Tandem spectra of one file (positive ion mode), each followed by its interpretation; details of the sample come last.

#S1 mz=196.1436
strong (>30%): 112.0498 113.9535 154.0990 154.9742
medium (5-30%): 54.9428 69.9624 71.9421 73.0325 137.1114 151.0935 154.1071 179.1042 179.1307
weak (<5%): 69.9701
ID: Best ion formula, uncertain: C10H18N3O+. This ion alone may not settle the call. Some main peaks are unassigned, so the spectrum may be mixed. RT = 5.0 min

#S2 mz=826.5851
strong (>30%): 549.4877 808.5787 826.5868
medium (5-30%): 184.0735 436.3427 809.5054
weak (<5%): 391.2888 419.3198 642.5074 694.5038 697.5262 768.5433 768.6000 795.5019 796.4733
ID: Best ion formula, uncertain: C46H83NO9P+. The selected precursor is its M+2 isotope peak. RT = 5.0 min

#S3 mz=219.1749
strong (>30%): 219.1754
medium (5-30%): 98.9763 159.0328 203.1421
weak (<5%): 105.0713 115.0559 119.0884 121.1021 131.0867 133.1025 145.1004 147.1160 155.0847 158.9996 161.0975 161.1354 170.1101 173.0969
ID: Small ions: 131.0867 C10H11+, 121.1021 C9H13+. No confident formula. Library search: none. RT = 5.6 min

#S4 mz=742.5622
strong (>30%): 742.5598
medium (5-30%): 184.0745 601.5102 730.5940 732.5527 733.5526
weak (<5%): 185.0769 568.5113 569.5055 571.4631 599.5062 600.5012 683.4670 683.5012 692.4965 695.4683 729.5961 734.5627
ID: Best ion formula, uncertain: C42H79NO7P+. The selected precursor is its M+2 isotope peak. Confidence 0.64. RT = 6.0 min

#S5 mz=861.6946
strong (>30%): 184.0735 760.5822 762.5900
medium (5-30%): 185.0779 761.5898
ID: Best ion formula, uncertain: C48H96N2O8P+. The selected precursor is its M+2 isotope peak. Confidence 0.50. RT = 6.7 min

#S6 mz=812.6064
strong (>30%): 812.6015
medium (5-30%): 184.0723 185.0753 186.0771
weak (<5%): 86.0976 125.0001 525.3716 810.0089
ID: Best ion formula, uncertain: C46H85NO8P+. The selected precursor is its M+2 isotope peak. Confidence 0.81. RT = 6.7 min

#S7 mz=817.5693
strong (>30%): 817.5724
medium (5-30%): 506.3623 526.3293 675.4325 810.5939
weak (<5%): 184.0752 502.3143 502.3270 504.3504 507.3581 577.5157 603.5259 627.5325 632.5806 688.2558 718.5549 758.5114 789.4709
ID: Ion formula C46H83NaO8P+; adduct and structure open. This ion alone may not settle the call. RT = 6.8 min

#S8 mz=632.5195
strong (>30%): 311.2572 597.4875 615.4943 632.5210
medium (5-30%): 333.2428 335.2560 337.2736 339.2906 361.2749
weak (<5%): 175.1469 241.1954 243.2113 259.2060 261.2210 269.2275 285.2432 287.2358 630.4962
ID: Ion formula C39H70NO5+; adduct and structure open. Class: Glycerolipids. Confidence 1.00. RT = 7.0 min.
Peak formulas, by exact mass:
  632.5210 = precursor
  597.4875 = C39H65O4+
  361.2749 = C23H37O3+
  339.2906 = C21H39O3+
  337.2736 = C21H37O3+
  333.2428 = C21H33O3+
  311.2572 = C19H35O3+
  287.2358 = C20H31O+
  269.2275 = C20H29+
  261.2210 = C18H29O+
  259.2060 = C18H27O+
  243.2113 = C18H27+
  241.1954 = C18H25+

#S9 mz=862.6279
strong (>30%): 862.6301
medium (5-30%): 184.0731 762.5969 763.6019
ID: Best ion formula, uncertain: C50H89NO8P+. A better scan would help confirm this. Confidence 0.71. RT = 7.1 min.
Peak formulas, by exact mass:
  862.6301 = precursor
  763.6019 = C46H84O6P+
  184.0731 = C5H15NO4P+

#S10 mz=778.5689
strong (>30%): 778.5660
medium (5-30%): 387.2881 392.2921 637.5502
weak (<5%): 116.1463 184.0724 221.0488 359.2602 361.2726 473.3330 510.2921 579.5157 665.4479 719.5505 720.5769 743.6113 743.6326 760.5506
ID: Neutral losses: C2H8NO4P to 637.5502. No confident formula. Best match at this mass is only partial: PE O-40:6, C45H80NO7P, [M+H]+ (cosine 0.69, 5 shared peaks). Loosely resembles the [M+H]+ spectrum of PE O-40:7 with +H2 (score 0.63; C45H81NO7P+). RT = 7.5 min

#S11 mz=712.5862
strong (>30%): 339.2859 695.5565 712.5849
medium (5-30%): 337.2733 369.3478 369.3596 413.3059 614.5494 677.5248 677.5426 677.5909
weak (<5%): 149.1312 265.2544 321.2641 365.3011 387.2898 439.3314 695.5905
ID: Ion formula C45H78NO5+; adduct and structure open. RT = 7.8 min

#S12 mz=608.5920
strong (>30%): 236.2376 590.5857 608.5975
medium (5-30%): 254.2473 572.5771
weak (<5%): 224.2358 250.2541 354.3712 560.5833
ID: Tentatively the lipid Cer 39:1;O2 (C39H77NO3, [M+H]+). Confidence 0.62. RT = 8.3 min.
Peak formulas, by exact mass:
  608.5975 = precursor
  590.5857 = C39H76NO2+
  572.5771 = C39H74NO+
  254.2473 = C16H32NO+
  236.2376 = C16H30N+

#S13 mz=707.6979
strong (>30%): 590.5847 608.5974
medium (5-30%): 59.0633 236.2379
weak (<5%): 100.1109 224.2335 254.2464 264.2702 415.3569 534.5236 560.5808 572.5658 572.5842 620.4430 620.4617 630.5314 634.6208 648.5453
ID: Formula candidates: C45H91N2O3+ (50% of fragment height). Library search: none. RT = 8.3 min

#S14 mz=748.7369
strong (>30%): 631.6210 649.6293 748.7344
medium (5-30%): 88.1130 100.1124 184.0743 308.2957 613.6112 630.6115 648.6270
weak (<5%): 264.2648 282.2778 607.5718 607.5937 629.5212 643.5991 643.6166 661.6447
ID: Small ions: 100.1124 C6H14N+, 88.1130 C5H14N+. Formula candidates: C52H94NO+ (56% of fragment height). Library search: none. RT = 8.3 min

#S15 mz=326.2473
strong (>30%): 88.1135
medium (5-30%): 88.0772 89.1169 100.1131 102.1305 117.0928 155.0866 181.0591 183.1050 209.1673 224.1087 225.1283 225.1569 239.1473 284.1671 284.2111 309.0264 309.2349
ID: Small ions: 155.0866 C12H11+, 100.1131 C6H14N+. No confident formula. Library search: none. RT = 8.5 min

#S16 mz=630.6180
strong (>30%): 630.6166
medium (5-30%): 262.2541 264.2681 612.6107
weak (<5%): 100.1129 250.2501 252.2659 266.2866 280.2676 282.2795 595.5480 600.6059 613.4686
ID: Best ion formula, uncertain: C42H80NO2+. This spectrum alone may not be enough to confirm it. Confidence 0.63. RT = 8.5 min.
Peak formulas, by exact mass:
  630.6166 = precursor
  612.6107 = C42H78NO+
  600.6059 = C41H78NO+
  282.2795 = C18H36NO+
  264.2681 = C18H34N+
  262.2541 = C18H32N+
  100.1129 = C6H14N+

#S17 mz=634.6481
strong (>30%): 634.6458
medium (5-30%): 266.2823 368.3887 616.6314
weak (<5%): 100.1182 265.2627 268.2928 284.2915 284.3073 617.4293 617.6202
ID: Best ion formula, uncertain: C42H84NO2+. This ion alone may not settle the call. RT = 9.0 min

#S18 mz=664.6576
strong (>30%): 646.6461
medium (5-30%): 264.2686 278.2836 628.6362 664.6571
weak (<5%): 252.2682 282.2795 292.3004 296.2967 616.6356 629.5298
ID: Ion formula C43H86NO3+; adduct and structure open. RT = 9.0 min

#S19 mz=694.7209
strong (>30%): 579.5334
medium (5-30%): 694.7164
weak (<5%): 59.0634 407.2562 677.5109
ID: Likely inorganic or metal-containing ion. Confidence 0.80. RT = 9.3 min

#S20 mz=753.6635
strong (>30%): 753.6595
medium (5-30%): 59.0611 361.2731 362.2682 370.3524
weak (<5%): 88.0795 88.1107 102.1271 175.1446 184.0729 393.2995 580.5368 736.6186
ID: Small ions: 102.1271 C6H16N+, 59.0611 C2H7N2+. No confident formula. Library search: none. RT = 9.5 min

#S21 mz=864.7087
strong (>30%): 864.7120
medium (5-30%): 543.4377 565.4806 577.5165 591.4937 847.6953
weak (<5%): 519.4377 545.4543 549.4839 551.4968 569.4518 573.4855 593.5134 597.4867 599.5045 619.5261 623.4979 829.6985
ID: Ion formula C55H94NO6+; adduct and structure open. A better scan would help confirm this. RT = 9.5 min

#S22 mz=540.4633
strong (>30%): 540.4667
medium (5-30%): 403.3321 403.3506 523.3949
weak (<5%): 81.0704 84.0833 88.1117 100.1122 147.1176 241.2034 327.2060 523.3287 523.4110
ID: Small ions: 147.1176 C11H15+, 100.1122 C6H14N+, 88.1117 C5H14N+, 81.0704 C6H9+. No confident formula. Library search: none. RT = 9.6 min

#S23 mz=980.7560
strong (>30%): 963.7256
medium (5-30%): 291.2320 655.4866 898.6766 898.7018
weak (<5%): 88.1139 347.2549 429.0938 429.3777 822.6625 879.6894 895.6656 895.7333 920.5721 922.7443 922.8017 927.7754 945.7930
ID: Best ion formula, uncertain: C58H103NNaO9+. This ion alone may not settle the call. Confidence 0.73. RT = 9.6 min.
Peak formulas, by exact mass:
  963.7256 = C58H100NaO9+
  895.7333 = C55H100NaO7+
  291.2320 = C19H31O2+

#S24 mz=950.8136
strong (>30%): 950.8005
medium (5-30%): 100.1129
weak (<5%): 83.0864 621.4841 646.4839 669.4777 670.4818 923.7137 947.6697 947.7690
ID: Small ions: 100.1129 C6H14N+, 83.0864 C6H11+. No confident formula. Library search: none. RT = 9.9 min

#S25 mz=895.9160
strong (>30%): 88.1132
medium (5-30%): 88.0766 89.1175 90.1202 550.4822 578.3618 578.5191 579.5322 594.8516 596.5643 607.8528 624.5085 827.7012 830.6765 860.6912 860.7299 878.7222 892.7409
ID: Small ions: 88.1132 C5H14N+, 88.0766 C4H10NO+. No confident formula. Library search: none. RT = 10.3 min

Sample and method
Sample origin: Homo sapiens
Clinical group: healthy control
Method: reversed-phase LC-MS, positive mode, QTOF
Material: plasma
Treatment: peak exercise
Study: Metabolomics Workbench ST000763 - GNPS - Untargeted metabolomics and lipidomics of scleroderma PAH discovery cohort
